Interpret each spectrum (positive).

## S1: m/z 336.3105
57.0706:26[C4H9+] 71.0862:26[C5H11+] 85.1017:19[C6H13+] 89.0602:100 107.0706:6[C4H11O3+] 130.0863:5 133.0860:28 151.0964:70[C6H15O4+] 215.7965:7 319.2840:43[C18H39O4+ (NH3 lost)]
Annotation: [M+NH4]+ of C18H38O4; probably Triethylene Glycol Monododecyl Ether, CCCCCCCCCCCCOCCOCCOCCO or a near isomer. Class: Organooxygen compounds. Observed at 10.9 min.
Possible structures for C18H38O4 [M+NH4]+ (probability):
- 0.71 Triethylene Glycol Monododecyl Ether, CCCCCCCCCCCCOCCOCCOCCO
- 0.06 2-[2-[2-(10-methylundecoxy)ethoxy]ethoxy]ethanol, CC(C)CCCCCCCCCOCCOCCOCCO
- 0.05 2-[2-[2-(3-methylundecoxy)ethoxy]ethoxy]ethanol, CCCCCCCCC(C)CCOCCOCCOCCO
- 0.04 2-[2-[2-(9-methylundecoxy)ethoxy]ethoxy]ethanol, CCC(C)CCCCCCCCOCCOCCOCCO
- 0.03 2-[2-[2-(5-methylundecoxy)ethoxy]ethoxy]ethanol, CCCCCCC(C)CCCCOCCOCCOCCO
- 0.11 something else

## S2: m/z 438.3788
89.0602:83 130.0864:7 133.0860:61 151.0965:5[C6H15O4+] 177.1121:10 195.1228:4[C8H19O5+] 239.1488:100[C10H23O6+]
Annotation: C23H52NO6+; most likely C23H48O6 as [M+NH4]+. No structure assigned. Observed at 11.0 min.
Possible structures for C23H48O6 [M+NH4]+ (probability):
- 0.20 2-[2-[2-[2-(2-tridecoxyethoxy)ethoxy]ethoxy]ethoxy]ethanol, CCCCCCCCCCCCCOCCOCCOCCOCCOCCO
- 0.11 CCCCCCCCCCCC(C)OCCOCCOCCOCCOCCO (in silico)
- 0.69 something else

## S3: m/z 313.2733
57.0706:16[C4H9+] 69.0706:68[C5H9+] 71.0862:12[C5H11+] 81.0705:26[C6H9+] 83.0861:50[C6H11+] 95.0860:54[C7H11+] 97.1017:34[C7H13+] 109.1015:78[C8H13+] 111.1171:43[C8H15+] 121.1014:13[C9H13+] 123.1170:100[C9H15+] 137.1324:26[C10H17+] 149.1325:21[C11H17+] 151.1481:34[C11H19+] 155.1066:12[C9H15O2+] 245.2263:26[C18H29+ (CH8O3 lost)] 263.2371:29[C18H31O+ (CH6O2 lost)] 313.2726:19[C19H37O3+ (precursor)]
Annotation: C19H37O3+; most likely C19H36O3 as [M+H]+. No structure assigned. Observed at 10.9 min.

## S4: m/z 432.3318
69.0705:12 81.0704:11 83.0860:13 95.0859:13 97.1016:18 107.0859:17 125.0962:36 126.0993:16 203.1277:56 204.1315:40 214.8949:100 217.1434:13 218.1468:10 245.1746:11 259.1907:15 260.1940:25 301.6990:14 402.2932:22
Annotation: The ion is C23H46NO6+. This scan alone may not settle the call. Much of the strong signal is not assigned to this ion. Observed at 11.2 min.

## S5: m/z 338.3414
57.0706:15[C4H9+] 69.0706:21[C5H9+] 71.0862:11[C5H11+] 81.0705:14[C6H9+] 83.0861:26[C6H11+] 95.0860:15[C7H11+] 97.1016:23[C7H13+] 100.0761:7[C5H10NO+] 109.1016:11[C8H13+] 111.0808:8[C7H11O+] 111.1171:12[C8H15+] 114.0916:9[C6H12NO+] 121.1014:8[C9H13+] 135.1169:13[C10H15+] 149.1326:9[C11H17+] 303.3044:17[C22H39+ (H2O + NH3 lost)] 321.3151:26[C22H41O+ (NH3 lost)] 338.3415:100[C22H44NO+ (precursor)]
Annotation: C22H44NO+; most likely C22H43NO as [M+H]+. No structure assigned. Class: Fatty Acyls. Observed at 11.1 min.

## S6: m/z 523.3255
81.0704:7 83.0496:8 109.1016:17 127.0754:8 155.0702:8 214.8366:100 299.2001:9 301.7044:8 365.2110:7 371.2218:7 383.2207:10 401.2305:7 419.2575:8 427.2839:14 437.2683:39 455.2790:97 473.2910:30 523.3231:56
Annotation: Fragments with one fitting formula: 155.0702 C8H11O3+, 127.0754 C7H11O2+, 109.1016 C8H13+, 83.0496 C5H7O+, 81.0704 C6H9+. Observed at 11.1 min.

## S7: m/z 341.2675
69.0706:6[C5H9+] 81.0705:7[C6H9+] 83.0862:5[C6H11+] 93.0704:4[C7H9+] 95.0860:7[C7H11+] 97.1016:5[C7H13+] 107.0859:5[C8H11+] 109.1015:5[C8H13+] 121.1015:6[C9H13+] 135.1168:6[C10H15+] 149.1324:5[C11H17+] 245.2264:5[C18H29+ (C2H8O4 lost)] 263.2370:21[C18H31O+ (C2H6O3 lost)] 277.2162:12[C18H29O2+ (C2H8O2 lost)] 291.2317:100[C19H31O2+ (CH6O2 lost)] 309.2419:6 327.2531:6[C19H35O4+ (CH2 lost)] 341.2663:45[C20H37O4+ (precursor)]
Annotation: C20H37O4+; most likely C20H36O4 as [M+H]+. No structure assigned. Observed at 10.8 min.

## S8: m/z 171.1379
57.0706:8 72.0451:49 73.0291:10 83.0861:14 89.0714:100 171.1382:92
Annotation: C10H19O2+; most likely C10H18O2 as [M+H]+. No structure assigned. Observed at 11.2 min.

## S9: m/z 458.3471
81.0704:18[C6H9+] 89.0602:33 95.0860:28[C7H11+] 109.1014:26[C8H13+] 121.0649:31[C8H9O+] 133.0860:36 165.0909:30[C10H13O2+] 214.9102:46 214.9234:100 236.0553:47 301.6919:25 315.1802:49[C16H27O6+] 331.2632:23[C22H35O2+] 359.2574:29 377.2695:38[C23H37O4+ (C2H11NO2 lost)] 391.2841:24[C24H39O4+ (CH9NO2 lost)] 409.2931:24 440.2424:51
Annotation: C25H48NO6+; most likely C25H44O6 as [M+NH4]+. No structure assigned. Observed at 10.6 min.

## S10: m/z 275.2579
57.0706:54[C4H9+] 71.0862:46[C5H11+] 85.1018:30[C6H13+] 89.0602:100 107.0706:87[C4H11O3+] 130.0865:10 214.9043:7 214.9171:42 257.2262:5
Annotation: [M+H]+ of C16H34O3; probably 2-(2-dodecoxyethoxy)ethanol, CCCCCCCCCCCCOCCOCCO or a near isomer. Observed at 10.9 min.
Possible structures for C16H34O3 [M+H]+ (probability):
- 0.75 2-(2-dodecoxyethoxy)ethanol, CCCCCCCCCCCCOCCOCCO
- 0.25 something else

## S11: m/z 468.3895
57.0706:20[C4H9+] 71.0862:23[C5H11+] 73.0655:6[C4H9O+] 85.1017:17[C6H13+] 89.0602:100 97.1017:4[C7H13+] 99.1173:4[C7H15+] 130.0864:6 133.0860:55 177.1123:20 220.9979:8 239.1489:5[C10H23O6+] 257.2473:11[C16H33O2+] 283.1750:28[C12H27O7+] 451.3631:46[C24H51O7+ (NH3 lost)]
Annotation: [M+NH4]+ of C24H50O7; a weak lead is Hexaethylene glycol monododecyl ether, CCCCCCCCCCCCOCCOCCOCCOCCOCCOCCO or something close to it. Class: Organooxygen compounds. Observed at 10.9 min.
Possible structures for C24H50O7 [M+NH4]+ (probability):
- 0.64 Hexaethylene glycol monododecyl ether, CCCCCCCCCCCCOCCOCCOCCOCCOCCOCCO
- 0.36 something else

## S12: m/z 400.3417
57.0706:16[C4H9+] 69.0706:24[C5H9+] 81.0705:15[C6H9+] 83.0862:25[C6H11+] 95.0860:22[C7H11+] 97.1016:22[C7H13+] 109.1015:27[C8H13+] 111.1172:30[C8H15+] 123.1171:33[C9H15+] 125.1326:16[C9H17+] 137.0964:17[C9H13O+] 155.1066:29[C9H15O2+] 214.8596:100 305.2839:45[C21H37O+ (C2H9NO3 lost)] 323.2949:15[C21H39O2+ (C2H7NO2 lost)] 333.2787:100[C22H37O2+ (CH9NO2 lost)] 351.2894:19[C22H39O3+ (CH7NO lost)] 369.2996:44[C22H41O4+ (CH5N lost)]
Annotation: C23H46NO4+; most likely C23H42O4 as [M+NH4]+. No structure assigned. Observed at 11.2 min.

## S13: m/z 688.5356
57.0708:7[C4H9+] 60.0451:20[C2H6NO+] 71.0864:7[C5H11+] 81.0707:7[C6H9+] 89.0602:30 95.0860:11[C7H11+] 105.0702:17[C8H9+] 133.0860:17 177.1126:7 220.9905:9 228.2321:20[C14H30NO+] 266.2841:25[C18H36N+] 284.2947:58[C18H38NO+] 460.3271:21[C24H46NO7+] 463.2701:7 494.4932:100[C32H64NO2+] 512.5038:46[C32H66NO3+] 688.5353:16[C38H74NO9+ (precursor)]
Annotation: [M+H]+ of C38H73NO9; a weak lead is alpha-glucuronyl ceramide, CCCCCCCCCCCCCCCC(O)C(COC1OC(C(=O)O)C(O)C(O)C1O)NC(=O)CCCCCCCCCCCCC or something close to it. Class: Sphingolipids. Observed at 10.7 min.
Possible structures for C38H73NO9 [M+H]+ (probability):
- 0.42 alpha-glucuronyl ceramide, CCCCCCCCCCCCCCCC(O)C(COC1OC(C(=O)O)C(O)C(O)C1O)NC(=O)CCCCCCCCCCCCC
- 0.58 something else

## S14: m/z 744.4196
57.0706:6[C4H9+] 71.0863:7[C5H11+] 83.0860:11[C6H11+] 85.1016:5[C6H13+] 95.0861:10[C7H11+] 97.1017:16[C7H13+] 125.0962:23[C8H13O+] 171.1017:7[C9H15O3+] 189.1120:39[C9H17O4+] 220.9782:10[C2H5O12+] 221.0063:6 227.1277:83[C12H19O4+] 239.2370:8[C16H31O+] 245.1383:78[C12H21O5+] 313.2734:100[C19H37O3+] 453.1414:5 483.3680:76 539.2883:7[C25H47O10S+]
Annotation: Tentatively the lipid SQDG 25:1;O2 (C34H62O14S, [M+NH4]+). Observed at 11.0 min.

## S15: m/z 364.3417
57.0707:26[C4H9+] 71.0862:26[C5H11+] 83.0861:7[C6H11+] 85.1017:17[C6H13+] 86.1050:6 89.0602:74 90.0636:14 129.0911:100[C7H13O2+] 130.0863:8 133.0860:23 134.0894:6 151.0963:19[C6H15O4+] 195.1222:10 196.1261:7 216.8032:37 216.8166:27 301.7005:10 319.2832:18
Annotation: C20H46NO4+; most likely C20H42O4 as [M+NH4]+. No structure assigned. Class: Organooxygen compounds. Observed at 10.9 min.
Possible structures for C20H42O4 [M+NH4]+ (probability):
- 0.45 2-[2-(2-tetradecoxyethoxy)ethoxy]ethanol, CCCCCCCCCCCCCCOCCOCCOCCO
- 0.55 something else

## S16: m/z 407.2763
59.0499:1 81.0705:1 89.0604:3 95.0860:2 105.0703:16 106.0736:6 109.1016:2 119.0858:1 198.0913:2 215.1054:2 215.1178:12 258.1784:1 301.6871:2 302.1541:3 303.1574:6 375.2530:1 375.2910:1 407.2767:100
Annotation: The ion is C22H40NaO5+. Another ion of the same compound would help confirm this. Observed at 10.8 min.

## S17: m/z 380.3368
57.0706:24[C4H9+] 71.0862:25[C5H11+] 85.1018:18[C6H13+] 89.0602:100 107.0707:7[C4H11O3+] 130.0863:5 133.0860:40 151.0965:6[C6H15O4+] 177.1121:10 195.1227:39[C8H19O5+] 215.2407:4 257.2473:4 363.3102:76[C20H43O5+ (NH3 lost)]
Annotation: [M+NH4]+ of C20H42O5; probably 3,6,9,12-Tetraoxatetracosan-1-ol, CCCCCCCCCCCCOCCOCCOCCOCCO or a near isomer. Class: Organooxygen compounds. Observed at 10.9 min.
Possible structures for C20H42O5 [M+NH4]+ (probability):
- 0.81 3,6,9,12-Tetraoxatetracosan-1-ol, CCCCCCCCCCCCOCCOCCOCCOCCO
- 0.06 2-[2-[2-[2-(3-methylundecoxy)ethoxy]ethoxy]ethoxy]ethanol, CCCCCCCCC(C)CCOCCOCCOCCOCCO
- 0.13 something else

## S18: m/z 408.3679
57.0706:19[C4H9+] 71.0862:23[C5H11+] 85.1017:17[C6H13+] 89.0603:87 95.0862:6[C7H11+] 109.1012:8[C8H13+] 117.0549:27[C5H9O3+] 124.9143:6 130.0865:9 133.0861:43 151.0968:6[C6H15O4+] 177.1116:6 195.1227:47[C8H19O5+] 221.0986:6 223.1183:15 301.6880:8 363.3104:100[C20H43O5+ (C2H7N lost)] 408.3649:54[C22H50NO5+ (precursor)]
Annotation: [M+NH4]+ of C22H46O5; a weak lead is 2-[2-[2-(2-tetradecoxyethoxy)ethoxy]ethoxy]ethanol, CCCCCCCCCCCCCCOCCOCCOCCOCCO or something close to it. Observed at 10.9 min.
Possible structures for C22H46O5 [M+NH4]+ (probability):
- 0.68 2-[2-[2-(2-tetradecoxyethoxy)ethoxy]ethoxy]ethanol, CCCCCCCCCCCCCCOCCOCCOCCOCCO
- 0.32 something else

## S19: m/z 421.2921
57.0706:3[C4H9+] 69.0705:1[C5H9+] 71.0861:2[C5H11+] 81.0703:1[C6H9+] 83.0859:2[C6H11+] 85.1016:1[C6H13+] 89.0602:8 95.0858:2[C7H11+] 97.1014:1[C7H13+] 109.1014:2[C8H13+] 121.1012:1[C9H13+] 133.0861:4 171.1378:10[C10H19O2+] 172.1412:9 215.9811:11 239.1485:2 301.6988:2 421.2919:100[C23H42NaO5+ (precursor)]
Annotation: C23H42NaO5+; most likely C23H42O5 as [M+Na]+. No structure assigned. Another ion of the same compound would help confirm this. Observed at 11.2 min.

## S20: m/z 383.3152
69.0705:39[C5H9+] 81.0705:28[C6H9+] 83.0861:34[C6H11+] 95.0860:33[C7H11+] 97.1016:31[C7H13+] 107.0858:20[C8H11+] 109.1015:44[C8H13+] 111.0808:22[C7H11O+] 111.1171:20[C8H15+] 121.1013:31[C9H13+] 123.1170:34[C9H15+] 135.1170:26[C10H15+] 215.2254:100 305.2837:32[C21H37O+ (C2H6O3 lost)] 319.2633:30[C21H35O2+ (C2H8O2 lost)] 333.2785:79[C22H37O2+ (CH6O2 lost)] 351.2892:27[C22H39O3+ (CH4O lost)] 383.3161:31[C23H43O4+ (precursor)]
Annotation: C23H43O4+; most likely C23H42O4 as [M+H]+. No structure assigned. Observed at 11.2 min.

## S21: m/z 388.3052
67.0549:18[C5H7+] 81.0704:29[C6H9+] 95.0860:45[C7H11+] 109.1015:28[C8H13+] 121.1014:19[C9H13+] 123.1170:19[C9H15+] 135.1169:13[C10H15+] 137.1325:12[C10H17+] 161.1323:12[C12H17+] 243.2108:18[C18H27+] 261.2213:39[C18H29O+] 263.2368:18[C18H31O+] 279.2318:27[C18H31O2+] 289.2159:53[C19H29O2+ (C2H13NO3 lost)] 293.2471:100 307.2265:56[C19H31O3+ (C2H11NO2 lost)] 325.2373:51[C19H33O4+ (C2H9NO lost)] 339.2529:55[C20H35O4+ (CH7NO lost)]
Annotation: C21H42NO5+; most likely C21H38O5 as [M+NH4]+. No structure assigned. Observed at 10.8 min.

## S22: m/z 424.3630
57.0706:23[C4H9+] 71.0862:26[C5H11+] 73.0654:4[C4H9O+] 85.1018:19[C6H13+] 89.0602:100 130.0864:10 133.0860:54 177.1121:12 239.1488:27[C10H23O6+] 257.2475:6 407.3365:53[C22H47O6+ (NH3 lost)]
Annotation: [M+NH4]+ of C22H46O6; probably Laureth-5, CCCCCCCCCCCCOCCOCCOCCOCCOCCO or a near isomer. Class: Organooxygen compounds. Observed at 10.8 min.
Possible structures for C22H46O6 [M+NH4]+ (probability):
- 0.74 Laureth-5, CCCCCCCCCCCCOCCOCCOCCOCCOCCO
- 0.26 something else

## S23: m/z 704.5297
60.0451:9[C2H6NO+] 81.0704:5[C6H9+] 95.0860:6[C7H11+] 215.0756:5[C6H15O8+] 215.0887:9 244.2270:10[C14H30NO2+] 266.2840:21[C18H36N+] 284.2944:23[C18H38NO+] 492.4771:8[C32H62NO2+] 496.4995:6 510.4878:100[C32H64NO3+] 528.4984:36[C32H66NO4+]
Annotation: [M+H]+ of C38H73NO10; a weak lead is Alpha-Galactouronosylceramide II, CCCCCCCCCCCCCCCC(O)C(COC1OC(C(=O)O)C(O)C(O)C1O)NC(=O)C(O)CCCCCCCCCCCC or something close to it. Class: Sphingolipids. Observed at 11.1 min.
Possible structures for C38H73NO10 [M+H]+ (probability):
- 0.69 Alpha-Galactouronosylceramide II, CCCCCCCCCCCCCCCC(O)C(COC1OC(C(=O)O)C(O)C(O)C1O)NC(=O)C(O)CCCCCCCCCCCC
- 0.31 something else

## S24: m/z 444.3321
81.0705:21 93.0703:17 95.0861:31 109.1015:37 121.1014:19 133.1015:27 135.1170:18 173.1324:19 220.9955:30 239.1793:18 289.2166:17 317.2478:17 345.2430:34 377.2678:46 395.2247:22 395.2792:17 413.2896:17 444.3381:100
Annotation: Fragments with one fitting formula: 173.1324 C13H17+, 135.1170 C10H15+, 133.1015 C10H13+, 121.1014 C9H13+, 109.1015 C8H13+, 95.0861 C7H11+, 93.0703 C7H9+, 81.0705 C6H9+. Observed at 10.8 min.

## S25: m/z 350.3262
57.0706:5[C4H9+] 71.0861:4[C5H11+] 85.1017:4[C6H13+] 89.0602:67 95.0860:4[C7H11+] 107.0705:4[C4H11O3+] 109.1016:4[C8H13+] 130.0863:5 133.0861:10 151.0964:100[C6H15O4+]
Annotation: [M+NH4]+ of C19H40O4; a weak lead is 2-[2-(2-tridecoxyethoxy)ethoxy]ethanol, CCCCCCCCCCCCCOCCOCCOCCO or something close to it. Class: Organooxygen compounds. Observed at 11.1 min.
Possible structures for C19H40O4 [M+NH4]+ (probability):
- 0.56 2-[2-(2-tridecoxyethoxy)ethoxy]ethanol, CCCCCCCCCCCCCOCCOCCOCCO
- 0.44 something else

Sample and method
Study organism: Synechococcus and Environmental
Mass spectrometer: Q-Exactive HF
Preparation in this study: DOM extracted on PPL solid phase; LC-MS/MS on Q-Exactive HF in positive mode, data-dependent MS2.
Run details: method: Q-Exactive HF, positive mode, MS2
Data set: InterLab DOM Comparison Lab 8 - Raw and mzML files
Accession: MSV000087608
